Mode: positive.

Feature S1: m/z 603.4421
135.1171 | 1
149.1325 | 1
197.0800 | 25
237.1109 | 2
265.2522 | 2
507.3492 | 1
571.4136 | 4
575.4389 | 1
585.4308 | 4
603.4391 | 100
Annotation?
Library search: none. Tentative formulas, best first: C40H59O4+, score 0.83. If right, neutral C40H58O4, [M+H]+. Under C40H59O4+: assigned ions: 585.4308 C40H57O3+, 571.4136 C39H55O3+, 507.3492 C33H47O4+, 265.2522 C18H33O+, 237.1109 C13H17O4+, 197.0800 C10H13O4+, 149.1325 C11H17+, 135.1171 C10H15+. Losses from the precursor: H2O to 585.4308. Observed at 9.5 min.

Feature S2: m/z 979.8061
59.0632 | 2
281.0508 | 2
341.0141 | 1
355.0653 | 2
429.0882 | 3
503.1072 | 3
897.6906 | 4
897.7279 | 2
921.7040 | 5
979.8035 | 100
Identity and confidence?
Best ion formula, uncertain: C61H107N2O7+. This ion alone may not settle the call. Observed at 9.6 min.

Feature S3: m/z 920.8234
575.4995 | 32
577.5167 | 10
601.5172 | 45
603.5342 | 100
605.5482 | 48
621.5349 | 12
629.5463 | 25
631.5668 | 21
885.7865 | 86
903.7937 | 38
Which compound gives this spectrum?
Best ion formula, uncertain: C57H110NO7+. Observed at 9.7 min.
Peaks:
575.4995: C37H67O4+
577.5167: C37H69O4+
603.5342: C39H71O4+
605.5482: C39H73O4+
621.5349: C38H71NO5+•
631.5668: C41H75O4+
885.7865: C57H105O6+ (loss of H2O + NH3)

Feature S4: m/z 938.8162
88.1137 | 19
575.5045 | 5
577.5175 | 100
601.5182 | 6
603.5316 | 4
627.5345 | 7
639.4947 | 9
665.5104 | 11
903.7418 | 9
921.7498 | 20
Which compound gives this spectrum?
Best ion formula, uncertain: C60H108NO6+. This spectrum alone may not be enough to confirm it. (p = 0.51). Observed at 9.9 min.
Peaks:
575.5045: C37H67O4+
577.5175: C37H69O4+
601.5182: C39H69O4+
603.5316: C39H71O4+
627.5345: C41H71O4+
639.4947: C41H67O5+

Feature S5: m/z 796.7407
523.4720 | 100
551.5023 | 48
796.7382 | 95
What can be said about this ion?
Best ion formula, uncertain: C49H98NO6+. Observed at 10.3 min.
Peaks:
523.4720: C33H63O4+
551.5023: C35H67O4+
796.7382: C49H98NO6+ precursor

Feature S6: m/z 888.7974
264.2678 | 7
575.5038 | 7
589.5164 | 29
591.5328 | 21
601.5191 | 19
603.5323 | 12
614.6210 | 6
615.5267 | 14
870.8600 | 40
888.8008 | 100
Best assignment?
The ion is C56H106NO6+. Likely class: Glycerolipids. (p = 1.00). Observed at 10.6 min.
Peaks:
264.2678: C18H34N+
575.5038: C37H67O4+
589.5164: C38H69O4+
591.5328: C38H71O4+
601.5191: C39H69O4+
603.5323: C39H71O4+
614.6210: C42H80NO+
615.5267: C39H69NO4+•
888.8008: C56H106NO6+ precursor

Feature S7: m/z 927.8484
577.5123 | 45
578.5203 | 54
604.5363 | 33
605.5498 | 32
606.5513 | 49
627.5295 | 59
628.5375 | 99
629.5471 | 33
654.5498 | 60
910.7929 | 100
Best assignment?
The ion is C59H111N2O5+. This ion alone may not settle the call. Observed at 10.9 min.

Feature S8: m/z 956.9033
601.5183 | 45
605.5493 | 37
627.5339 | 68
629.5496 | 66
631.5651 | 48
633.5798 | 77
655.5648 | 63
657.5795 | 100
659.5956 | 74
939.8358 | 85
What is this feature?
Best ion formula, uncertain: C62H118NO5+. Observed at 10.9 min.
Peaks:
601.5183: C39H69O4+
605.5493: C39H73O4+
629.5496: C41H73O4+
631.5651: C41H75O4+
633.5798: C41H77O4+
657.5795: C43H77O4+
659.5956: C43H79O4+

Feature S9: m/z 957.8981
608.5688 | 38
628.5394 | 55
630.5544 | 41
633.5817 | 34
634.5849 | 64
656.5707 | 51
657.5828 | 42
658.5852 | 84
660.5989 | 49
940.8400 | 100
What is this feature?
Best ion formula, uncertain: C62H118NO5+. The selected precursor is its M+1 isotope peak. (p = 0.76). Observed at 11.0 min.

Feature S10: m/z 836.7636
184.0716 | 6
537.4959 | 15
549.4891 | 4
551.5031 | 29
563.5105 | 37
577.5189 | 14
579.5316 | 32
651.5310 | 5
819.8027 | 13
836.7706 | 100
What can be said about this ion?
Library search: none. Formula: undetermined. Observed at 11.1 min.

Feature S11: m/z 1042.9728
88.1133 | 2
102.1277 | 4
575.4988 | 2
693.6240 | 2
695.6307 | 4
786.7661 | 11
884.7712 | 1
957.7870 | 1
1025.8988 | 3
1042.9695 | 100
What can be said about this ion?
Best ion formula, uncertain: C67H128NO6+. Likely class: Glycerolipids. (p = 0.76). Observed at 11.1 min.
Peaks:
786.7661: C52H100NO3+
1042.9695: C67H128NO6+ precursor

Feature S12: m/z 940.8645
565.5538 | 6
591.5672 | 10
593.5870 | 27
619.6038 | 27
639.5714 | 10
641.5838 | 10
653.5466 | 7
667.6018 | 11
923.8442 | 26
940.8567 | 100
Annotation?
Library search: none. Formula: undetermined. Losses from the precursor: NH3 to 923.8442. Observed at 11.2 min.

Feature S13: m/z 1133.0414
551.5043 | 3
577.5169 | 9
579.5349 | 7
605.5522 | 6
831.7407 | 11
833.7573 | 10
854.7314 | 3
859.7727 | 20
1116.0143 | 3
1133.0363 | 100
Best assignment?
Tentatively CCCCCCCCC=CCCCCCCCC(=O)OCC(COC(=O)CCCCCCCCCCCCCCC)OC(=O)CCCCCCCCCCC(CCCCCC)OC(=O)CCCCCCCCCCCCCCC or a related isomer (C71H134O8, [M+NH4]+). Likely class: Glycerolipids. (p = 0.52). Observed at 11.5 min.
Possible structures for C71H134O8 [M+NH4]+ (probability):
CCCCCCCCC=CCCCCCCCC(=O)OCC(COC(=O)CCCCCCCCCCCCCCC)OC(=O)CCCCCCCCCCC(CCCCCC)OC(=O)CCCCCCCCCCCCCCC, p=36%
CCCCCCCCC=CCCCCCCCC(=O)OCC(COC(=O)CCCCCCCCCCCCCCCCC)OC(=O)CCCCCCCCC(CCCCCC)OC(=O)CCCCCCCCCCCCCCC, p=17%
CCCCCCCCC=CCCCCCCCC(=O)OC(COC(=O)CCCCCCCCCCCCCCC)COC(=O)CCCCCCCC(CCCCCCCCC)OC(=O)CCCCCCCCCCCCCCC (in silico), p=3%
something else, p=44%
Peaks:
831.7407: C53H99O6+
833.7573: C53H101O6+
859.7727: C55H103O6+
1116.0143: C71H135O8+ (loss of NH3)
1133.0363: C71H138NO8+ precursor

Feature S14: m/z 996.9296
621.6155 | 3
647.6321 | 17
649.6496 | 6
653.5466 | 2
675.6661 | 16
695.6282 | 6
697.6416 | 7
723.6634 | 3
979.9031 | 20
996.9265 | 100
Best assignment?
Best ion formula, uncertain: C65H122NO5+. (p = 0.56). Observed at 11.7 min.
Peaks:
621.6155: C41H81O3+
647.6321: C43H83O3+
649.6496: C43H85O3+
675.6661: C45H87O3+
697.6416: C46H83NO3+•
723.6634: C49H87O3+
979.9031: C65H119O5+ (loss of NH3)
996.9265: C65H122NO5+ precursor

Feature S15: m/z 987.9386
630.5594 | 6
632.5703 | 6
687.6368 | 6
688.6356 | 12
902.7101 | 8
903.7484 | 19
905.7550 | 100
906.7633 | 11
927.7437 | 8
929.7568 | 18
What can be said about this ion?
The ion is C63H123N2O5+. This ion alone may not settle the call. Observed at 11.7 min.

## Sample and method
Sample origin: Mus musculus
Study design: Untargeted lipidomics compares hepatic lipid profiles of wild type and knockout mice fed a high fat diet for 10 weeks. Each sample pooled liver tissue from three mice of the same group.
This injection: genotype: knockout; material: liver; medium: high fat diet for 10 weeks; method: QTOF positive mode
Dataset: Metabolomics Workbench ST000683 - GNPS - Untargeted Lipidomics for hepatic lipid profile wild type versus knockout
Keywords: Metabolomics Workbench, ST000683, MS analysis
